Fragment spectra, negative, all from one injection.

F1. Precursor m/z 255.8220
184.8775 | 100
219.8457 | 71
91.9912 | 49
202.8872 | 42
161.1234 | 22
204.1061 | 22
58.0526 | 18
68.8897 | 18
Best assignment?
Reads as inorganic or metal-containing ion. (p = 0.80). RT 0.8 min. Energy setting: 53.

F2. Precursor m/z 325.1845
183.0132 | 100 C8H7O3S-
119.0517 | 86
79.9578 | 55
325.1849 | 49 precursor
197.0287 | 5 C9H9O3S-
170.0059 | 5
91.9926 | 4
295.2343 | 2
309.7868 | 2
171.8151 | 2
117.1251 | 2
180.8262 | 2
185.8847 | 2
54.0507 | 2
Best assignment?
Ion C18H29O3S-, likely [M-H]- of C18H30O3S; structure open. This scan alone may not settle the call. (p = 0.72). RT 0.9 min. Energy setting: 53.
Candidates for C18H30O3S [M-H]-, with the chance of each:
4-dodecan-3-ylbenzenesulfonic acid, CCCCCCCCCC(CC)c1ccc(S(=O)(=O)O)cc1 (0.06)
4-dodecan-5-ylbenzenesulfonic acid, CCCCCCCC(CCCC)c1ccc(S(=O)(=O)O)cc1 (0.03)
4-dodecan-2-ylbenzenesulfonic acid, CCCCCCCCCCC(C)c1ccc(S(=O)(=O)O)cc1 (0.03)
4-dodecan-4-ylbenzenesulfonic acid, CCCCCCCCC(CCC)c1ccc(S(=O)(=O)O)cc1 (0.03)
4-dodecan-6-ylbenzenesulfonic acid, CCCCCCC(CCCCC)c1ccc(S(=O)(=O)O)cc1 (0.03)
something else (0.82)

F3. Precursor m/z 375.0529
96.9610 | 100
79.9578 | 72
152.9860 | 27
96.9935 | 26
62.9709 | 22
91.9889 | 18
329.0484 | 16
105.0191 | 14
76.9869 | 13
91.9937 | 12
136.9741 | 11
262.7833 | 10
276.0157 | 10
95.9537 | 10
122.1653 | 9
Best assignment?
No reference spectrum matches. Formula: undetermined. Mass differences fit CH2O2 to 329.0484. Fragments with one fitting formula: 105.0191 C3H5O4-. RT 0.9 min. Energy setting: 53.

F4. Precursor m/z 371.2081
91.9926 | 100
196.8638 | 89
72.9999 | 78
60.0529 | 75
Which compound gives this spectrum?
Best ion formula, uncertain: C19H31O7-. This scan alone may not settle the call. Some main peaks are unassigned, so the spectrum may be mixed. RT 1.1 min. Energy setting: 53.

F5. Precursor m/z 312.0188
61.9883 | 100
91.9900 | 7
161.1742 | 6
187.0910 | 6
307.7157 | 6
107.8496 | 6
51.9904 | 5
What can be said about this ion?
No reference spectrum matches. Tentative formulas, best first: C12H10NO7S- (score 0.53, explains 51%). RT 1.2 min. Energy setting: 53.

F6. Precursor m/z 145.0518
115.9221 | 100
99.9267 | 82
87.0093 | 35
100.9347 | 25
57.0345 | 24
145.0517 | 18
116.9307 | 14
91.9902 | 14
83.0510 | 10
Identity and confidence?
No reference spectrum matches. Formula: undetermined. Fragments with one fitting formula: 87.0093 C3H3O3-, 57.0345 C3H5O-. RT 1.4 min. Energy setting: 53.

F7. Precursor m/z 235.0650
79.9578 | 100
80.9656 | 62 HO3S-
91.9900 | 29
96.9611 | 21 HO4S-
76.9705 | 12 CHO2S-
112.8768 | 12
235.0656 | 12 precursor
164.1528 | 11
151.8416 | 11
Which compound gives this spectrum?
Ion C9H15O5S-, likely [M-H]- of C9H16O5S; structure open. (p = 0.85). RT 1.5 min. Energy setting: 53.

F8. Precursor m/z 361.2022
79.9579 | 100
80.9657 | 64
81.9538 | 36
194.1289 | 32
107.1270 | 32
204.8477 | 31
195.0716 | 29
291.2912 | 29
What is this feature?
Best ion formula, uncertain: C21H29O5-. Some main peaks are unassigned, so the spectrum may be mixed. RT 1.5 min. Energy setting: 53.

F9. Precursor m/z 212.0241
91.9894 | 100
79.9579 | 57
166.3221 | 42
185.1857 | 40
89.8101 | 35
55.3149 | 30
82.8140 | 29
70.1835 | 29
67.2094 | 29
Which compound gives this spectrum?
Reads as inorganic or metal-containing ion. This scan alone may not settle the call. (p = 0.78). RT 1.6 min. Energy setting: 53.

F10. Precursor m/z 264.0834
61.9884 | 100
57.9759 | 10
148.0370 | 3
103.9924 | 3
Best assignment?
Best ion formula, uncertain: C8H14N3O7-. (p = 0.77). RT 1.9 min. Energy setting: 53.

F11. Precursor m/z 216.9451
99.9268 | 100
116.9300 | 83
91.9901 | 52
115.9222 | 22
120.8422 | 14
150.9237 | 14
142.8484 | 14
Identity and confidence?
Reads as inorganic or metal-containing ion. (p = 0.80). RT 2.0 min. Energy setting: 53.

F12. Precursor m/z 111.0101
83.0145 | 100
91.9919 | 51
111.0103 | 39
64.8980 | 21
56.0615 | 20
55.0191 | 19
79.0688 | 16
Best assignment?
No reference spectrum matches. Formula: undetermined. Mass differences fit CO to 83.0145. Fragments with one fitting formula: 55.0191 C3H3O-. RT 2.1 min. Energy setting: 53.

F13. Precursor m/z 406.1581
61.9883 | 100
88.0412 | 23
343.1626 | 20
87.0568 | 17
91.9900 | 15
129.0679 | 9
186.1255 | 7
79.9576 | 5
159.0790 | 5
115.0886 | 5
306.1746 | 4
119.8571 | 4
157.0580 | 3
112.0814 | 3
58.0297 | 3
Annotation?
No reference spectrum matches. Tentative formulas, best first: C14H24N5O9- (score 0.50, explains 51%). Fragments with one fitting formula: 87.0568 C3H7N2O-. RT 2.5 min. Energy setting: 53.

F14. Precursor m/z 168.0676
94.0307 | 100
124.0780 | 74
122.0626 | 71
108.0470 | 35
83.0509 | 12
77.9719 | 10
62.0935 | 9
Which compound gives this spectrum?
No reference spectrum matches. Formula: undetermined. Mass differences fit CO2 to 124.0780, CH2O2 to 122.0626, C2H4O2 to 108.0470. RT 2.7 min. Energy setting: 53.

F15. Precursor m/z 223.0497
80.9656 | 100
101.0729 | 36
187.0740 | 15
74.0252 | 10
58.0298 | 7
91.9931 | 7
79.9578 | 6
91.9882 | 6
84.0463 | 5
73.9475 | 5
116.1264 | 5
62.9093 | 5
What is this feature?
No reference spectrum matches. Formula: undetermined. Fragments with one fitting formula: 74.0252 C2H4NO2-, 58.0298 C2H4NO-. The spectrum may be mixed. RT 2.7 min. Energy setting: 53.

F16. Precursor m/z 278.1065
79.9578 | 100
278.1089 | 13 precursor
91.9906 | 13
93.9737 | 8
80.9660 | 7 HO3S-
124.0093 | 7
95.8981 | 7
61.9886 | 7
229.2308 | 7
80.0401 | 6
170.7921 | 6
57.9764 | 5 CNS-
What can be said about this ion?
Best ion formula, uncertain: C11H20NO5S-. (p = 0.72). RT 2.9 min. Energy setting: 53.

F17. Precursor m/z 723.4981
78.9595 | 100 O3P-
723.5017 | 15 precursor
283.2638 | 7 C18H35O2-
152.9974 | 7
453.9801 | 5
704.9845 | 4
107.8772 | 4
108.0895 | 4
154.1847 | 4
Identity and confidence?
Ion C41H72O8P-, likely [M-H]- of C41H73O8P; structure open. Likely class: Glycerophospholipids. (p = 0.72). RT 3.2 min. Energy setting: 53.

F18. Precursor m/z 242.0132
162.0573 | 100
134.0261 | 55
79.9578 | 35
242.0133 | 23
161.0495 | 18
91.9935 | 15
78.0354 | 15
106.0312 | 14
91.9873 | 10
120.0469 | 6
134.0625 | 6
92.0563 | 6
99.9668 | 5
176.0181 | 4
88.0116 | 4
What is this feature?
Ion C9H8NO5S-, likely [M-H]- of C9H9NO5S; structure open. RT 3.3 min. Energy setting: 53.

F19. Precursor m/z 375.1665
375.1678 | 100 precursor
75.0092 | 62 C2H3O3-
85.0302 | 44 C4H5O2-
71.0141 | 35 C3H3O2-
350.8889 | 18
236.8889 | 17
309.6804 | 17
66.9853 | 16
286.2039 | 15
55.0188 | 14 C3H3O-
69.9277 | 14
57.0345 | 13 C3H5O-
What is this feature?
Best ion formula, uncertain: C17H27O9-. (p = 0.65). RT 3.4 min. Energy setting: 53.

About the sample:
Organism or sample type: Mus musculus
Mass spectrometer: Thermo Q Exactive Orbitrap
Time: 4 h after injection
Material: duodenum intestinal content
Dose: 3 µg per mouse
Treatment: intracerebroventricular leptin
Run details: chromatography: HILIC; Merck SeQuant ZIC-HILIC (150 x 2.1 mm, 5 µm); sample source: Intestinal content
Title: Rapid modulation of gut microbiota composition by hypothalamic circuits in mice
